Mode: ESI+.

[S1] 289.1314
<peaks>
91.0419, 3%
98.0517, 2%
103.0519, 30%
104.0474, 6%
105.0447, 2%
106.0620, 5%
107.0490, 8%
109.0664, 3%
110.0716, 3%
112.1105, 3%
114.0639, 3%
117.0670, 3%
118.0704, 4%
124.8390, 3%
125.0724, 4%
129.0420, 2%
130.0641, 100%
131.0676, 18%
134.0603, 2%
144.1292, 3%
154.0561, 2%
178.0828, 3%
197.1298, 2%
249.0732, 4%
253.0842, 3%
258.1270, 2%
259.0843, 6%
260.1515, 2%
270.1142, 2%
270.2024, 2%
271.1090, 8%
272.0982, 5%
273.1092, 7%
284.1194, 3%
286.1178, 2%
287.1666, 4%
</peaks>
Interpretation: Ranked ion formulas (unconfirmed): C12H22N2O4P+ (63% of fragment height). Retention 9.3 min.

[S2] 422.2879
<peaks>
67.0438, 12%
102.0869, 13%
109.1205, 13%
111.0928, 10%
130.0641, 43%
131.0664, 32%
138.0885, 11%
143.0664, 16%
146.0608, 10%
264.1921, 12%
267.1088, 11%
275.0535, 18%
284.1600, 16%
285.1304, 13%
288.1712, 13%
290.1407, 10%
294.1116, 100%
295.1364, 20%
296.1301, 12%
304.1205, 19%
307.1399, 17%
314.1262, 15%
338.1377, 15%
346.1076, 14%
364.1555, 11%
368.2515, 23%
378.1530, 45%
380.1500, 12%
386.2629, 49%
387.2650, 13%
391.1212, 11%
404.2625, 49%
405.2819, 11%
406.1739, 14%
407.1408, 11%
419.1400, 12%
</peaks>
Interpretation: Losses from the precursor: 2 H2O to 386.2629, 3 H2O to 368.2515. Small ions: 111.0928 C6H11N2+. Retention 10.6 min.

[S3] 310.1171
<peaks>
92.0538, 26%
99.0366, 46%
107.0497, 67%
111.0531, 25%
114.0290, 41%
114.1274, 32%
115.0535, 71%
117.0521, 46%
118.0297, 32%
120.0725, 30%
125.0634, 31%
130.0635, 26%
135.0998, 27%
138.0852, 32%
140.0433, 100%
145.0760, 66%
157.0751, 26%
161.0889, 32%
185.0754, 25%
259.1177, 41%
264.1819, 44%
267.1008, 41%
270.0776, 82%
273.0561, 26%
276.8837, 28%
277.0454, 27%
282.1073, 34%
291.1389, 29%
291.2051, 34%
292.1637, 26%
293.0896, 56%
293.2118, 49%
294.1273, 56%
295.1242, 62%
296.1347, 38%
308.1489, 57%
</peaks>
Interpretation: Losses from the precursor: NH3 to 293.0896. Small ions: 135.0998 C6H15O3+, 114.1274 C7H16N+. Retention 9.6 min.

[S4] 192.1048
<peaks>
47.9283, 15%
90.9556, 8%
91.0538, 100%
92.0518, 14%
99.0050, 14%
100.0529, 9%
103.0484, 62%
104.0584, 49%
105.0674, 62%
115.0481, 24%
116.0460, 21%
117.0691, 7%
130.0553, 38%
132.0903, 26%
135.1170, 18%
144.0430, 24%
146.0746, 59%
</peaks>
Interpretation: Small ions: 115.0481 C4H7N2O2+. Retention 10.6 min.

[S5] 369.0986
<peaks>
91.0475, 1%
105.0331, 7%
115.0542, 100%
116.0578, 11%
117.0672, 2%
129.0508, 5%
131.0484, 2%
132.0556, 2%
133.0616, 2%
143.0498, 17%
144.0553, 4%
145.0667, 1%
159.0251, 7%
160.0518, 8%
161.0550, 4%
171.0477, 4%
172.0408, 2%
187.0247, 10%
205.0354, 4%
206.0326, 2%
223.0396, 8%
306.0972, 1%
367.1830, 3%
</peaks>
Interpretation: Unknown. Retention 9.1 min.

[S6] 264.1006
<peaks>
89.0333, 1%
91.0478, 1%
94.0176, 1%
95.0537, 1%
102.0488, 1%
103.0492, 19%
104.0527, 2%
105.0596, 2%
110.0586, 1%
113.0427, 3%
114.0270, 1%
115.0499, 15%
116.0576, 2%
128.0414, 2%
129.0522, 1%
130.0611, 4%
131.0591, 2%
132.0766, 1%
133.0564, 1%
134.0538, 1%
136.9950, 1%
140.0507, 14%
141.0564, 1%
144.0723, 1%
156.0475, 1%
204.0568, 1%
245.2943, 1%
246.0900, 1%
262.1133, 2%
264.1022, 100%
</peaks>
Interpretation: Ranked ion formulas (unconfirmed): C9H18N3O4S+ (90% of fragment height). Retention 10.8 min.

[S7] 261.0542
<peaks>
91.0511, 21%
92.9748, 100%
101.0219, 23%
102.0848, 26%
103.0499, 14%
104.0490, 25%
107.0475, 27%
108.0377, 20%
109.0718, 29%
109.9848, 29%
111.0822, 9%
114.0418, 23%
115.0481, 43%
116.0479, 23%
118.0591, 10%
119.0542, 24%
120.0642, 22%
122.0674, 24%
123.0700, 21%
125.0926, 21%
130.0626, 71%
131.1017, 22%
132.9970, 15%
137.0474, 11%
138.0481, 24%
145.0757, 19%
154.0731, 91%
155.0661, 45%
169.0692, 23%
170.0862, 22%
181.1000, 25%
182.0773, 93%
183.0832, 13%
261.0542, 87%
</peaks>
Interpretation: Small ions: 120.0642 C4H10NO3+, 115.0481 C4H7N2O2+. Retention 9.6 min.

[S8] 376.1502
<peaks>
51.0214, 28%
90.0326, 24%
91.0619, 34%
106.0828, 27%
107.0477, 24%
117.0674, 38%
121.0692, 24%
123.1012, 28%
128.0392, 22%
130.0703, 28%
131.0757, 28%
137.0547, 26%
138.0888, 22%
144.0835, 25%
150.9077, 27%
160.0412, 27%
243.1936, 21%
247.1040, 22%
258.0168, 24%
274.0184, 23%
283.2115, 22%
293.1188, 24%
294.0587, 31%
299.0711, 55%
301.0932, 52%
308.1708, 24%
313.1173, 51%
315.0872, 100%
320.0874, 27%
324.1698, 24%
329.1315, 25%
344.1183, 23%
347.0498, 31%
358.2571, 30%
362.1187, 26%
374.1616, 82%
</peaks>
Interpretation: Losses from the precursor: C4H8 to 320.0874, C5H7NO3 to 247.1040. Retention 10.7 min.

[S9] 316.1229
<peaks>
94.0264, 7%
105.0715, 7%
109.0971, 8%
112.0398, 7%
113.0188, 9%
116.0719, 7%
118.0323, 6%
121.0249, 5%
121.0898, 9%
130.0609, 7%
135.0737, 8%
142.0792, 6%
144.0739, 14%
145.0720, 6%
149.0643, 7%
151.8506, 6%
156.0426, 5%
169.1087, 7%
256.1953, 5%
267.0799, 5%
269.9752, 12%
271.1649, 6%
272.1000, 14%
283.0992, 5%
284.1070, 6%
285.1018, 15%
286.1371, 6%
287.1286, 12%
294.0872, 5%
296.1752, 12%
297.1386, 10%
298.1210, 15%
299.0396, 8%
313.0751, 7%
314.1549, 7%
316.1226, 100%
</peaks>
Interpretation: Small ions: 116.0719 C5H10NO2+, 112.0398 C5H6NO2+. Retention 9.4 min.

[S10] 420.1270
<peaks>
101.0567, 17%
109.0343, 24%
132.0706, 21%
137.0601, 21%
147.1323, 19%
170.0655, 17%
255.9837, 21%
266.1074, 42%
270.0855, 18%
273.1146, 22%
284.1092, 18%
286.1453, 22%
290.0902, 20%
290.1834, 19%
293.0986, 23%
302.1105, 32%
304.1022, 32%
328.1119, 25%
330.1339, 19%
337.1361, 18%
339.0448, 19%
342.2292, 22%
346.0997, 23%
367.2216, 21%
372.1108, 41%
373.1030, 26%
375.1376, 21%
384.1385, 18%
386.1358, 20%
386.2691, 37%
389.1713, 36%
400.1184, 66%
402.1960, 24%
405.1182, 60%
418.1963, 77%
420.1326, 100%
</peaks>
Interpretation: Losses from the precursor: HF to 400.1184, H2S to 386.1358. Retention 10.0 min.

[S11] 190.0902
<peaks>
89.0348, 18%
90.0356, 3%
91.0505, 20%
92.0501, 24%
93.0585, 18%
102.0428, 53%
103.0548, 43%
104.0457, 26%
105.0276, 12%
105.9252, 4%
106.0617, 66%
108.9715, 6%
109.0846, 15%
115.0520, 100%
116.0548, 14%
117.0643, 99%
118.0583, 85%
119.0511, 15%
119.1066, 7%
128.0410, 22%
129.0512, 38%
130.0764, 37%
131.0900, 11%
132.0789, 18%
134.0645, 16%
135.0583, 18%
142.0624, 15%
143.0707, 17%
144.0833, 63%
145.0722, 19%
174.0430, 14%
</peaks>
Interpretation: Losses from the precursor: CH2O2 to 144.0833. Retention 9.7 min.

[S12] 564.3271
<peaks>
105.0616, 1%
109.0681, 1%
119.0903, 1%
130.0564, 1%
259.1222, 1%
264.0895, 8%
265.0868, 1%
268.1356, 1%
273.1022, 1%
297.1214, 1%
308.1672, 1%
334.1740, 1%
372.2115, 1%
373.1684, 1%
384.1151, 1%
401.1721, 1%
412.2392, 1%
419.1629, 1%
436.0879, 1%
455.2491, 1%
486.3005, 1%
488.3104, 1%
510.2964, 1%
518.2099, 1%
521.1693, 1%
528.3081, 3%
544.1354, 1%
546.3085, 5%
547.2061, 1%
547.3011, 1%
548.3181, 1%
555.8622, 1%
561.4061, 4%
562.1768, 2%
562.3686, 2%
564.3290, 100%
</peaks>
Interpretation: Losses from the precursor: NH3 to 547.3011, 3 H2O to 510.2964. Retention 10.5 min.

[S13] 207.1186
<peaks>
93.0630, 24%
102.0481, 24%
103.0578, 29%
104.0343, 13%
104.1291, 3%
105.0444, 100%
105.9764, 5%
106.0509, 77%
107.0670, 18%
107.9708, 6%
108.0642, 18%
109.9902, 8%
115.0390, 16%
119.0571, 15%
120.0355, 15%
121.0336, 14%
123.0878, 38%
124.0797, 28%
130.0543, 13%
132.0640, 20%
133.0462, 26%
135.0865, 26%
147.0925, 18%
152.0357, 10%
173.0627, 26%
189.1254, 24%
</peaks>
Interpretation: Small ions: 132.0640 C5H10NO3+. Retention 9.4 min.

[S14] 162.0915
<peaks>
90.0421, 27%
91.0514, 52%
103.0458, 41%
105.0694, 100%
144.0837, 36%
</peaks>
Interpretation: The ion is C10H12NO+. Retention 9.8 min.

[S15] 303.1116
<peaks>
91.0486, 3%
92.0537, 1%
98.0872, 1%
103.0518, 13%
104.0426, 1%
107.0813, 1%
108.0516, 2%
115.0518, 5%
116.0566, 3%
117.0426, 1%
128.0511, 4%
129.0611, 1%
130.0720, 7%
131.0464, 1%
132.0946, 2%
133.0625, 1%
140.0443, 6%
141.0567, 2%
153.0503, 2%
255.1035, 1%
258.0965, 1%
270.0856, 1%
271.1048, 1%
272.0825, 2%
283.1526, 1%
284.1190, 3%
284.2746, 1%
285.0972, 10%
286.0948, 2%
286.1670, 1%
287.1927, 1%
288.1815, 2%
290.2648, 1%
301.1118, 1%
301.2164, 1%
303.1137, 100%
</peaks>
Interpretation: Losses from the precursor: H2O to 285.0972, C6H10O5 to 141.0567. Retention 10.0 min.

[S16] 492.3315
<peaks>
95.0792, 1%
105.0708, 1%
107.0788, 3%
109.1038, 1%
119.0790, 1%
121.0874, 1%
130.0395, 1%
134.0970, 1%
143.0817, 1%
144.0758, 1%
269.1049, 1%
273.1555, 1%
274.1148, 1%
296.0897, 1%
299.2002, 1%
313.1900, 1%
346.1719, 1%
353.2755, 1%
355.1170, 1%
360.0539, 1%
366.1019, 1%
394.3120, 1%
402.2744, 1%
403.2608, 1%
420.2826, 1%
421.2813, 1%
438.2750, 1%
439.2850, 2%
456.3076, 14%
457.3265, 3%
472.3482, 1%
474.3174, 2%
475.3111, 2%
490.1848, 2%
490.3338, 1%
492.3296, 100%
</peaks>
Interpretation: Tentative composition C28H46NO6+. Retention 10.2 min.
Peak assignments: m/z 492.3296 C28H46NO6+ precursor | m/z 474.3174 C28H44NO5+ | m/z 456.3076 C28H42NO4+ | m/z 439.2850 C28H39O4+ | m/z 403.2608 C28H35O2+ | m/z 299.2002 C20H27O2+ | m/z 134.0970 C9H12N+ | m/z 105.0708 C8H9+

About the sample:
Species: Bacteria (unidentified marine isolate)
Instrument: micrOTOF-Q II
Sample: medium: A1 liquid medium; material: bacterial culture extract; insecticidal activity class: C; method: C18 reverse phase, ESI positive, micrOTOF-Q II; extract: ethyl acetate
Study: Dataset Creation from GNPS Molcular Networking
